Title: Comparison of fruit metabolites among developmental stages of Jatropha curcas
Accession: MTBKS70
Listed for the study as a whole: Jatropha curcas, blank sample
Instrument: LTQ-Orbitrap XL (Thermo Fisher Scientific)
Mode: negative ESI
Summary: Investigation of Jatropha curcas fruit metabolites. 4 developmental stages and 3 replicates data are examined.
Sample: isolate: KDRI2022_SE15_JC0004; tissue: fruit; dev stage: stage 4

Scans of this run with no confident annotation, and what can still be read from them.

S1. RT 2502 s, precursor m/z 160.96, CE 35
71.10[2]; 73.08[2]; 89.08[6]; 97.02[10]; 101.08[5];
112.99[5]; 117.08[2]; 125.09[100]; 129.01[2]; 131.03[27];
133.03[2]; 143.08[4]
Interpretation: Tentative composition C6H3Cl2O-. A better scan would help confirm this.

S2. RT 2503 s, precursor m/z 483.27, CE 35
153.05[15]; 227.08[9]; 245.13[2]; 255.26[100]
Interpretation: Tentative composition C22H44O9P-. A better scan would help confirm this.

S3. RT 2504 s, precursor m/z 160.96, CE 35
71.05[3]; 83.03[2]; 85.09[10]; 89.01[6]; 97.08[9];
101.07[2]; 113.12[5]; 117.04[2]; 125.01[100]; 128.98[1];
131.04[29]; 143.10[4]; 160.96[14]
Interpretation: Tentative composition C6H3Cl2O-. A better scan would help confirm this.

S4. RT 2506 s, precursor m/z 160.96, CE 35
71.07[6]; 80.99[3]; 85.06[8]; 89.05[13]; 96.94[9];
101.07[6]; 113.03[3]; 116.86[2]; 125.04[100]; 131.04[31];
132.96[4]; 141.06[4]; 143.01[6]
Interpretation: Tentative composition C6H3Cl2O-. Possibly formed in the source.

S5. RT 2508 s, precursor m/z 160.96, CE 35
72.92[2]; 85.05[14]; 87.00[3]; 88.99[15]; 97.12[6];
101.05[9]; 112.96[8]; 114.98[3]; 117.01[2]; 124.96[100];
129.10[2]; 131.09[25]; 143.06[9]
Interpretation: The ion is C6H3Cl2O-. Possibly formed in the source.

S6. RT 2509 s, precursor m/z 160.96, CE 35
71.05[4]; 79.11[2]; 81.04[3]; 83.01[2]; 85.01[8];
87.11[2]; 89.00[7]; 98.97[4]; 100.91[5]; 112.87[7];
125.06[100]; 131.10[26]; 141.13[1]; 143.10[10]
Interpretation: The ion is C6H3Cl2O-. A better scan would help confirm this.

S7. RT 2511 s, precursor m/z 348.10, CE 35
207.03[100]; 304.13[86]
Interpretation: Tentatively Ampicillin, CC1(C)SC2C(NC(=O)C(N)c3ccccc3)C(=O)N2C1C(=O)O or a related isomer (C16H19N3O4S, [M-H]-). A better scan would help confirm this.
Chance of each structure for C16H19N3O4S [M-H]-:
  Ampicillin, CC1(C)SC2C(NC(=O)C(N)c3ccccc3)C(=O)N2C1C(=O)O: 0.56
  CC1(C)SC2CN(NC(=O)Cc3ccccc3)C(=O)N2C1C(=O)O: 0.06
  Penicillin T, CC1(C)SC2C(NC(=O)Cc3ccc(N)cc3)C(=O)N2C1C(=O)O: 0.06
  cephradine, CC1=C(C(=O)O)N2C(=O)C(NC(=O)C(N)C3=CCC=CC3)C2SC1: 0.04
  other: 0.28

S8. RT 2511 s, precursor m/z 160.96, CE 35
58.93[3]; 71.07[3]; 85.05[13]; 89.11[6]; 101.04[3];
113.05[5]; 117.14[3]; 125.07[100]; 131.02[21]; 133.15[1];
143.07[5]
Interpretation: The ion is C6H3Cl2O-. A better scan would help confirm this.

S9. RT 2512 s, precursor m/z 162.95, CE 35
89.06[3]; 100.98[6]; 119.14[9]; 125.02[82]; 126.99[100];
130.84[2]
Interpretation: Tentative composition C6H3Cl2O-. The selected precursor is its M+2 isotope peak.

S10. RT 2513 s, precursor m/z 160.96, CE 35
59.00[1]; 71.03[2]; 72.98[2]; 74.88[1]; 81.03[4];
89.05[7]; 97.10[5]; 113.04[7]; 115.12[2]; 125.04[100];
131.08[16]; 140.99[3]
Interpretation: The ion is C6H3Cl2O-. A better scan would help confirm this.

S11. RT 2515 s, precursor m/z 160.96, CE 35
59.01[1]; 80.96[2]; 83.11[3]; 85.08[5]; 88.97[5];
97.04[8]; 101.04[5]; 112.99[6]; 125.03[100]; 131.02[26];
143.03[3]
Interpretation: The ion is C6H3Cl2O-. A better scan would help confirm this.

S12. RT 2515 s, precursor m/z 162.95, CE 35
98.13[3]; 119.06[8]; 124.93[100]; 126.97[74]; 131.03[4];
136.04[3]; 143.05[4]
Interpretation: Reads as inorganic or metal-containing ion.

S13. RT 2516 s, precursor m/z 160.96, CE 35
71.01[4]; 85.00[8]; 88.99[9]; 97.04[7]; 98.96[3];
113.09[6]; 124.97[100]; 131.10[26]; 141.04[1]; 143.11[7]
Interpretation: The ion is C6H3Cl2O-. A better scan would help confirm this.

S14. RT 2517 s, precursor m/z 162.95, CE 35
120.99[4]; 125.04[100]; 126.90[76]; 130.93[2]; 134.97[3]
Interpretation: Tentative composition C6H3Cl2O-. The selected precursor is its M+2 isotope peak.

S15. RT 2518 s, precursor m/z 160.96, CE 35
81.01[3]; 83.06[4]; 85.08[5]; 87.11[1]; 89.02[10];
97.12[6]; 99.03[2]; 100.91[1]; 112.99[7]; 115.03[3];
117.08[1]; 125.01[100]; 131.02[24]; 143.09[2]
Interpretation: The ion is C6H3Cl2O-. A better scan would help confirm this.

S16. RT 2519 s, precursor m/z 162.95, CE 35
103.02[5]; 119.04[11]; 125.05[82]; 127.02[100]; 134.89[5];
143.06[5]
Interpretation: Tentative composition C6H3Cl2O-. The selected precursor is its M+2 isotope peak.

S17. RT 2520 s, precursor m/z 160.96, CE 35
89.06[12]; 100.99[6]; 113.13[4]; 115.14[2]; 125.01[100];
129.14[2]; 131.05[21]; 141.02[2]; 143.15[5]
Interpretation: The ion is C6H3Cl2O-. A better scan would help confirm this.

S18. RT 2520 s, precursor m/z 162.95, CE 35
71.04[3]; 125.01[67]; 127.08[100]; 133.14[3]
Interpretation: Tentative composition C6H3Cl2O-. The selected precursor is its M+2 isotope peak.

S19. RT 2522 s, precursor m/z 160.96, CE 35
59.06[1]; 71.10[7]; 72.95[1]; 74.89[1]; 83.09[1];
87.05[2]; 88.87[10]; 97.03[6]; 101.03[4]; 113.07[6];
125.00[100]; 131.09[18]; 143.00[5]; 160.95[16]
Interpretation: The ion is C6H3Cl2O-. A better scan would help confirm this.

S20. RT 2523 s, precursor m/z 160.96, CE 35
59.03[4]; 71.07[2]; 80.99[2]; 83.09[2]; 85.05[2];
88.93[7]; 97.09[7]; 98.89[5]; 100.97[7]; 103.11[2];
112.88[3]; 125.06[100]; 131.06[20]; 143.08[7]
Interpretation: The ion is C6H3Cl2O-. A better scan would help confirm this.

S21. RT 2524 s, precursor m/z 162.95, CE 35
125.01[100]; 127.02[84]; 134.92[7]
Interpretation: Tentative composition C6H3Cl2O-. The selected precursor is its M+2 isotope peak.

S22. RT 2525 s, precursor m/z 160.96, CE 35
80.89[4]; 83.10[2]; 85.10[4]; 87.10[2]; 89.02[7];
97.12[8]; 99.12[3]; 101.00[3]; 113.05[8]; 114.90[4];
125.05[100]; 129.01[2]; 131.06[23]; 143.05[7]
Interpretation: The ion is C6H3Cl2O-. A better scan would help confirm this.

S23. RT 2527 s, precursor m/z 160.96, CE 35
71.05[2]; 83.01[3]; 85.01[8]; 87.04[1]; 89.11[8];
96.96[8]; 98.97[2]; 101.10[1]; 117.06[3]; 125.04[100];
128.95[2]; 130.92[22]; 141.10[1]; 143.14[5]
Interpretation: The ion is C6H3Cl2O-. A better scan would help confirm this.

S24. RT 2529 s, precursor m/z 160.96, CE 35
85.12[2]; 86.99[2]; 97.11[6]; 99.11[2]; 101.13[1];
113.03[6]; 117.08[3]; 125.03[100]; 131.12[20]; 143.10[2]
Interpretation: The ion is C6H3Cl2O-. A better scan would help confirm this.

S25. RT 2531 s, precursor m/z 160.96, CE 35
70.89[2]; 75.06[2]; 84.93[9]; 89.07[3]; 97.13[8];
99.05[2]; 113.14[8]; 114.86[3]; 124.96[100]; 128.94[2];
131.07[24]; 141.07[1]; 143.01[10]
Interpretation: The ion is C6H3Cl2O-. A better scan would help confirm this.

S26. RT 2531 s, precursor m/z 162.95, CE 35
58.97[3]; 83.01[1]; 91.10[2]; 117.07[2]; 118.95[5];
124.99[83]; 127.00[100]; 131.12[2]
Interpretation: Tentative composition C6H3Cl2O-. The selected precursor is its M+2 isotope peak.

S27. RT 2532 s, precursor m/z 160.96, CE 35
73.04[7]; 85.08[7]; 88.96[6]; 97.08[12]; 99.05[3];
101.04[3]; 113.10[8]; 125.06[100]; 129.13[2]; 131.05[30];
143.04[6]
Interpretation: The ion is C6H3Cl2O-. A better scan would help confirm this.

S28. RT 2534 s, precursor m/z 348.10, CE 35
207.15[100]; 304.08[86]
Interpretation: Tentative composition C16H18N3O4S-. A better scan would help confirm this.

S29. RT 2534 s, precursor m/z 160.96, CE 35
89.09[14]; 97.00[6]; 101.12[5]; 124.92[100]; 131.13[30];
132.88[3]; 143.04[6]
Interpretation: Tentative composition C6H3Cl2O-. Possibly formed in the source.
